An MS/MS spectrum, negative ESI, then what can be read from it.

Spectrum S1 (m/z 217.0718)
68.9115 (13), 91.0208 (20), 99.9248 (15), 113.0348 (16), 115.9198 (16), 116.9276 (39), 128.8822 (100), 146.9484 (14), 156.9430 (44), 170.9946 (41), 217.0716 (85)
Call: Ion formula probably C9H13O6-. Much of the strong signal is not assigned to this ion. The spectrum may be mixed. Observed at 25.1 min. Energy setting: 30.

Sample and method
Mass spectrometer: Thermo Q Exactive HF-X Orbitrap
This injection: method: reversed phase C30, polarity switching; run type: pooled QC; sample source: Plasma VLDL Fraction; material: Blood (plasma); chromatography: Reversed phase; Thermo Accucore C30 (150 x 2.1 mm, 2.6 µm)
Project: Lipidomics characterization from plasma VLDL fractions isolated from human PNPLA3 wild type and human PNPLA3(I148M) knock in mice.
